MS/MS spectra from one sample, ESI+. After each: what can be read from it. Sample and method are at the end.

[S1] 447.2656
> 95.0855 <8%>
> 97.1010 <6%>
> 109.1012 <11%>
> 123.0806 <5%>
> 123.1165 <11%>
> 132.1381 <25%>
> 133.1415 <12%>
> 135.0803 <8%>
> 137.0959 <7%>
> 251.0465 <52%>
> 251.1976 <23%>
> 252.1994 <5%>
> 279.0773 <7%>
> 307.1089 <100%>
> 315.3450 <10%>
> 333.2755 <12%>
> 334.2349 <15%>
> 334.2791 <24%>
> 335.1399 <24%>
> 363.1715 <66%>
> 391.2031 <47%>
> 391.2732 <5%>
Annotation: Likely formula C26H39O4P ([M+H]+, ion C26H40O4P+). (p = 0.81). RT 43.5 min.
Peaks: 95.0855: C7H11+; 97.1010: C7H13+; 109.1012: C8H13+; 123.0806: C8H11O+; 123.1165: C9H15+; 135.0803: C9H11O+; 137.0959: C9H13O+; 251.0465: C12H12O4P+; 279.0773: C14H16O4P+; 307.1089: C16H20O4P+; 335.1399: C18H24O4P+; 363.1715: C20H28O4P+ (loss of C6H12); 391.2031: C22H32O4P+ (loss of C4H8)

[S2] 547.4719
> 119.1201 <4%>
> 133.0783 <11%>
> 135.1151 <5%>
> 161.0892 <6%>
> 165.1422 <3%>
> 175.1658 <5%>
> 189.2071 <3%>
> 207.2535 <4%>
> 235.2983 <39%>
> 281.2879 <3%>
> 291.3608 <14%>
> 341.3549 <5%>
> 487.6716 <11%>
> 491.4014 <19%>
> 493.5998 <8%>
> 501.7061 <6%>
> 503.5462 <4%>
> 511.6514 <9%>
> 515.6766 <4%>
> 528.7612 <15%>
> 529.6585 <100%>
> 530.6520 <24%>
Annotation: The ion is C35H63O4+. A better scan would help confirm this. Much of the strong signal is not assigned to this ion. RT 43.6 min.

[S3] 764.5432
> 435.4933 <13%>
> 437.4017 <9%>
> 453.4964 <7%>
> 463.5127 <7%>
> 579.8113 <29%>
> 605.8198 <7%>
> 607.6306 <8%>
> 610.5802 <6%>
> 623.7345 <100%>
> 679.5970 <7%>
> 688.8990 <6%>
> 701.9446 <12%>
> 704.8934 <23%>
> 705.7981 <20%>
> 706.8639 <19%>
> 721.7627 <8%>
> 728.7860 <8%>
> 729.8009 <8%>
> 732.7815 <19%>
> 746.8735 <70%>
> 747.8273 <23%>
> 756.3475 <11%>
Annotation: Tentative composition C40H79NO10P+. Much of the strong signal is not assigned to this ion. RT 43.6 min.

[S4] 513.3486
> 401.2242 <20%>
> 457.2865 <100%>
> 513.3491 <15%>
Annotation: Tentative composition C32H50O3P+. (p = 0.72). RT 43.6 min.
Candidates for C32H49O3P [M+H]+, with the chance of each: CC(C)COp1oc2c(C(C)(C)C)cc(C(C)(C)C)cc2c2cc(C(C)(C)C)cc(C(C)(C)C)c2o1 0.12; CCCCOp1oc2c(C(C)(C)C)cc(C(C)(C)C)cc2c2cc(C(C)(C)C)cc(C(C)(C)C)c2o1 (in silico) 0.08; CC(C)COp1oc2c(CC(C)C)cc(CC(C)C)cc2c2cc(CC(C)C)cc(CC(C)C)c2o1 0.04; not listed 0.76
Peaks: 401.2242: C24H34O3P+; 457.2865: C28H42O3P+ (loss of C4H8); 513.3491: C32H50O3P+ (precursor)

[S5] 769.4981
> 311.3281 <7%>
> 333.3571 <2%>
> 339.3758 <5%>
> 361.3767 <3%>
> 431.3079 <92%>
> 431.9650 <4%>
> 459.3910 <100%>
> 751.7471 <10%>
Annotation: Tentative composition C40H75NaO10P+. Another ion of the same compound would help confirm this. RT 43.7 min.

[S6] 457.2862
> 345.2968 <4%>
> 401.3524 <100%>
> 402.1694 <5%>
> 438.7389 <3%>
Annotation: Tentative composition C28H42O3P+. A better scan would help confirm this. Much of the strong signal is not assigned to this ion. RT 43.8 min.

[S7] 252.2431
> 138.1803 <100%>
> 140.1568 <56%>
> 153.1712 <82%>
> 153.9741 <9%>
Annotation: The ion is C15H30N3+. A better scan would help confirm this. Much of the strong signal is not assigned to this ion. RT 43.8 min.

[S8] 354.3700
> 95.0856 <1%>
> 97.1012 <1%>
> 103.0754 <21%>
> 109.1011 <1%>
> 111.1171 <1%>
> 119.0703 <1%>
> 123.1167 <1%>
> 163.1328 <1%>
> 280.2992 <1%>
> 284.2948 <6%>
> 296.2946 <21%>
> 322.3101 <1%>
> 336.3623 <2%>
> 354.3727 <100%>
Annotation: Tentative composition C23H48NO+. (p = 0.65). RT 43.8 min.
Peaks: 95.0856: C7H11+; 97.1012: C7H13+; 280.2992: C19H38N+ (loss of C4H10O); 284.2948: C18H38NO+ (loss of C5H10); 296.2946: C19H38NO+ (loss of C4H10); 336.3623: C23H46N+ (loss of H2O); 354.3727: C23H48NO+ (precursor)

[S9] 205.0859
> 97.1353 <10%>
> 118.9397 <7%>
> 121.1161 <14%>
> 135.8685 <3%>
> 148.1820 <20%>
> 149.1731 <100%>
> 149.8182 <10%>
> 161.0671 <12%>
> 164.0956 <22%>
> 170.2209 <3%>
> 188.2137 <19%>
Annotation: Tentative composition C12H13O3+. A better scan would help confirm this. Much of the strong signal is not assigned to this ion. RT 43.9 min.

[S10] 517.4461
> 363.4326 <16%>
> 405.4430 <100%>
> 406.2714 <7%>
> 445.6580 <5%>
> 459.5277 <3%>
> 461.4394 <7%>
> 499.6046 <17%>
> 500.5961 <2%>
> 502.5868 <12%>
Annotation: Candidate ion formulas, none certain: C30H61O6+ (score 0.11, explains 27%). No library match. RT 43.9 min.

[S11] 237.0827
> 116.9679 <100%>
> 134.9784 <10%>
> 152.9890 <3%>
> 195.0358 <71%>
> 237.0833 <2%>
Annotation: Probably not a sample metabolite as such: calcium adduct ion, CaC8H21O3S+. (p = 0.93). RT 44.0 min.

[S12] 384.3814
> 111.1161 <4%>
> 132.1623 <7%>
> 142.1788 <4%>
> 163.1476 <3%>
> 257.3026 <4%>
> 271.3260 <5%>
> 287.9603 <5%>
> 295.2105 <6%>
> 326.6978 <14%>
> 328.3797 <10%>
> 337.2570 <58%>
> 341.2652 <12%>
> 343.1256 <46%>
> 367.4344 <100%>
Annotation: Tentative composition C24H50NO2+. A better scan would help confirm this. Much of the strong signal is not assigned to this ion. RT 44.1 min.

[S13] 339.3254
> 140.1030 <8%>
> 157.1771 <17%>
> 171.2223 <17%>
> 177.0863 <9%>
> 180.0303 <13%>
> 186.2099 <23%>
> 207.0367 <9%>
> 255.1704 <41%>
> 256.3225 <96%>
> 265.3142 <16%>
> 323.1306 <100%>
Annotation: Tentative composition C22H43O2+. Much of the strong signal is not assigned to this ion. RT 44.1 min.

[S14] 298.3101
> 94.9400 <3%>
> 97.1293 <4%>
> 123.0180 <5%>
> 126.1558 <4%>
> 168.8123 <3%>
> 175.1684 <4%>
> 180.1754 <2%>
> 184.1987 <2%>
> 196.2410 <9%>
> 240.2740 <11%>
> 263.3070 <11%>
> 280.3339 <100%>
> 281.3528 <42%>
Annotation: The ion is C19H40NO+. Much of the strong signal is not assigned to this ion. RT 44.1 min.

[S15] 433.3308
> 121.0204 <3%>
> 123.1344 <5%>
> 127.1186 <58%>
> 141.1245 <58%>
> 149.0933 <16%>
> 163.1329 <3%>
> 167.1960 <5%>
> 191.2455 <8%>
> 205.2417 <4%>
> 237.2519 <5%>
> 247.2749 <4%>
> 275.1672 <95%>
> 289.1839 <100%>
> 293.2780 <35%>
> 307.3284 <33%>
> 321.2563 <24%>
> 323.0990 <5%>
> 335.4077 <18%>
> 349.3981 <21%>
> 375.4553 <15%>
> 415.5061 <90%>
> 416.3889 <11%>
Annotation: Tentative composition C27H45O4+. A better scan would help confirm this. Much of the strong signal is not assigned to this ion. RT 44.1 min.

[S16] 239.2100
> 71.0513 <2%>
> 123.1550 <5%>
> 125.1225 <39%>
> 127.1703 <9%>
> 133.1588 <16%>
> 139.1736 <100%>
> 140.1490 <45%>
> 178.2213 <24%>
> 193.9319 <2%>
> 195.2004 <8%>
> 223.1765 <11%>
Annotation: The ion is C14H27N2O+. A better scan would help confirm this. Much of the strong signal is not assigned to this ion. RT 44.1 min.

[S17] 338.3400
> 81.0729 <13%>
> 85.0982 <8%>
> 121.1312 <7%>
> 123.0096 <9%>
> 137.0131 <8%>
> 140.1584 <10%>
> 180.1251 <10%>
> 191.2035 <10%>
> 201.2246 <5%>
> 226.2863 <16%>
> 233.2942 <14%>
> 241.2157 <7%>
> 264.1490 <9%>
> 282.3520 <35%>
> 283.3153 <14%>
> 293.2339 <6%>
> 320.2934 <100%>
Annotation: Tentative composition C22H44NO+. A better scan would help confirm this. RT 44.2 min.

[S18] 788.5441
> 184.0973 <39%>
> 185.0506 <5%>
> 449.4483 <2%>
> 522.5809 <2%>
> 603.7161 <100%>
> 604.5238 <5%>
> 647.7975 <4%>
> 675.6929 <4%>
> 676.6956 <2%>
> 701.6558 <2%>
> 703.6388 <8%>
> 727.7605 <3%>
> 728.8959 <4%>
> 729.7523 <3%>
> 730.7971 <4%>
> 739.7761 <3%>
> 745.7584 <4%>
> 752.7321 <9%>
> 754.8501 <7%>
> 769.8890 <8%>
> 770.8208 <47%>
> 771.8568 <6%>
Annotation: Tentative composition C42H79NO10P+. Much of the strong signal is not assigned to this ion. RT 44.2 min.

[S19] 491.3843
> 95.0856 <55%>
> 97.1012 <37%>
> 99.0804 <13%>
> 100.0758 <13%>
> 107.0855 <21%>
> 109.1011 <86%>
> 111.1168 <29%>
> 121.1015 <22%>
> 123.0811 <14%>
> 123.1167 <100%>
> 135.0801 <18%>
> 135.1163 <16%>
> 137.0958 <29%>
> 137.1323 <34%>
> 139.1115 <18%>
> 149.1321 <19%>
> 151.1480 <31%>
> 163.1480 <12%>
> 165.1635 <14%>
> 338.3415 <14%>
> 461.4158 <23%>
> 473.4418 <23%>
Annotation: Candidate ion formulas, none certain: C29H51N2O4+ (score 0.54, explains 91%). Under C29H51N2O4+: main product ions: 338.3415 C22H44NO+, 165.1635 C12H21+, 163.1480 C12H19+, 151.1480 C11H19+, 149.1321 C11H17+, 139.1115 C9H15O+, 137.1323 C10H17+, 137.0958 C9H13O+, 135.1163 C10H15+, 135.0801 C9H11O+, 123.1167 C9H15+, 123.0811 C8H11O+, 121.1015 C9H13+, 111.1168 C8H15+, 109.1011 C8H13+, 107.0855 C8H11+, 100.0758 C5H10NO+, 99.0804 C6H11O+, 97.1012 C7H13+, 95.0856 C7H11+. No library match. RT 44.2 min.

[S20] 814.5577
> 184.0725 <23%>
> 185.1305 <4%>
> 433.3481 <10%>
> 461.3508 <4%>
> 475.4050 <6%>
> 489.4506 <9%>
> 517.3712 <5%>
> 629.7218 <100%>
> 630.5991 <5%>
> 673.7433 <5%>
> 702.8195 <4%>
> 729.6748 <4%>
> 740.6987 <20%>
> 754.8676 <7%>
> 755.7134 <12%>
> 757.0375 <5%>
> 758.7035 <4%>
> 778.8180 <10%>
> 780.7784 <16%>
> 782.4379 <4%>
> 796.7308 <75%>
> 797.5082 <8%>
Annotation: Tentative composition C44H81NO10P+. Much of the strong signal is not assigned to this ion. RT 44.2 min.

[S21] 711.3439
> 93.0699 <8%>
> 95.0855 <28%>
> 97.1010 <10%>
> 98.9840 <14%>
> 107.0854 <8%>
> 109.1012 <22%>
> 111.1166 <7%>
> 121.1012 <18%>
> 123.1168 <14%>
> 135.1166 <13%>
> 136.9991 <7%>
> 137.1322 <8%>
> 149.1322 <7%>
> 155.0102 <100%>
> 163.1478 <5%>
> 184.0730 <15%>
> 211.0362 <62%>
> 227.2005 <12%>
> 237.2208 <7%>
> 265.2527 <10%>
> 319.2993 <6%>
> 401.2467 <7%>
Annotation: Low-mass fragments fit 163.1478 C12H19+, 149.1322 C11H17+, 137.1322 C10H17+, 135.1166 C10H15+, 123.1168 C9H15+, 121.1012 C9H13+, 111.1166 C8H15+, 109.1012 C8H13+, 107.0854 C8H11+, 97.1010 C7H13+, 95.0855 C7H11+, 93.0699 C7H9+. No formula scored well. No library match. RT 44.3 min.

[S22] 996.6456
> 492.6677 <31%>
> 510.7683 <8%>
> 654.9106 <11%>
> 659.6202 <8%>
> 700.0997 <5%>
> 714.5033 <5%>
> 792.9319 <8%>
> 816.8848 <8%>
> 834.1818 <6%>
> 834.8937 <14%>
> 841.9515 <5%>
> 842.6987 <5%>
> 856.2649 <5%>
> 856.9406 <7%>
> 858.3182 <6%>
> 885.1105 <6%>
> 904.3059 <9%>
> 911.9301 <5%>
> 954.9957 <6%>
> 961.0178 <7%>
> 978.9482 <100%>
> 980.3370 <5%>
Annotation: Tentative composition C50H94NO18+. Another ion of the same compound would help confirm this. Much of the strong signal is not assigned to this ion. RT 44.3 min.

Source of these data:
Species: Homo sapiens
MS platform: LTQ Orbitrap Velos
Study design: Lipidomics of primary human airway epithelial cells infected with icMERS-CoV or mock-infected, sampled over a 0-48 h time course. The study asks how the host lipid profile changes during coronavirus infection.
Material: primary human airway epithelial cells
Method: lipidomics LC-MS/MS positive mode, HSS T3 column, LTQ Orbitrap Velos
Time: 36 h
Treatment: mock infection
Title: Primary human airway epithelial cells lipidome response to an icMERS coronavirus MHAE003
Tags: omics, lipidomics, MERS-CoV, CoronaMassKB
